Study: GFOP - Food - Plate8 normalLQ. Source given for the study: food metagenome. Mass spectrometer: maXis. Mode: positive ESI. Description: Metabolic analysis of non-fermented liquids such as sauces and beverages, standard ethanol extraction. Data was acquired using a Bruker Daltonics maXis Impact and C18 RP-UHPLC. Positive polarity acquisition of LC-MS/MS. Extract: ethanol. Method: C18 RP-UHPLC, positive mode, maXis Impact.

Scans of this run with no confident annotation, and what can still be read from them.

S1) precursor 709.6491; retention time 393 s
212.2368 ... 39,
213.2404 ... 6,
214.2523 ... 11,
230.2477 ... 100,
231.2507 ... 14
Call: Ranked ion formulas (unconfirmed): C43H85N2O5+ (score 0.10, explains 70%). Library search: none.

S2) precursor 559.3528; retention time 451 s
85.1014 ... 9 "C6H13+",
89.0600 ... 58 "C4H9O2+",
124.9899 ... 11 "C2H5O4S+",
133.0851 ... 100 "C6H13O3+",
134.0900 ... 9,
177.1135 ... 41,
239.1490 ... 12 "C10H23O6+",
258.2809 ... 14,
283.1746 ... 25 "C12H27O7+",
479.3971 ... 23
Call: Ion C26H55O10S+, likely [M+H]+ of C26H54O10S; structure open. Class: Organic sulfuric acids and derivatives. Estimated probability 0.85.
Structure candidates for C26H54O10S [M+H]+, most likely first: CCCCCCCCCCCCCCOCCOCCOCCOCCOCCOCCOS(=O)(=O)O: 52%; something else: 48%

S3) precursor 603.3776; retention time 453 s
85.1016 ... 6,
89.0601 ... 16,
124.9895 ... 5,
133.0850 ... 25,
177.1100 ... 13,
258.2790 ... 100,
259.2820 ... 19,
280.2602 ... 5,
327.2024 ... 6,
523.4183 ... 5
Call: Fragments with one fitting formula: 89.0601 C4H9O2+, 85.1016 C6H13+. Possible markers: 89.0601 (polyethylene glycol unit). No formula scored well. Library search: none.

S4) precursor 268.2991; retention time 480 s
228.2677 ... 9 "C15H34N+",
229.2665 ... 2,
268.2998 ... 100 "precursor"
Call: Best ion formula, uncertain: C18H38N+. Another ion of the same compound would help confirm this. Estimated probability 0.67.

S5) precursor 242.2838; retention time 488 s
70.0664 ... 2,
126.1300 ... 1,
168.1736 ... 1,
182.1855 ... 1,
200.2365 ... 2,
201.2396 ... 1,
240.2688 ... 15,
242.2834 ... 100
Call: The ion is C16H36N+.

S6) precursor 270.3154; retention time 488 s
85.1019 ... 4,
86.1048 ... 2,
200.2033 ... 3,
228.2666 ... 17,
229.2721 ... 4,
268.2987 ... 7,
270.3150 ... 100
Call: The ion is C18H40N+.

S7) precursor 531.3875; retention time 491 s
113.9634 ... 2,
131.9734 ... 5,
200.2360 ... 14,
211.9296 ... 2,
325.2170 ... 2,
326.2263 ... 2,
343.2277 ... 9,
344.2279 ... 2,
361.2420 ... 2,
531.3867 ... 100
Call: Best ion formula, uncertain: C27H56NaO8+. Another ion of the same compound would help confirm this.

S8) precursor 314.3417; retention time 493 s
58.0673 ... 4,
85.1007 ... 1,
114.1272 ... 1,
282.3140 ... 1,
296.3310 ... 29 "C20H42N+",
297.3340 ... 5,
314.3416 ... 100 "precursor"
Call: Ion C20H44NO+, likely [M+H]+ of C20H43NO; structure open. Estimated probability 0.78.
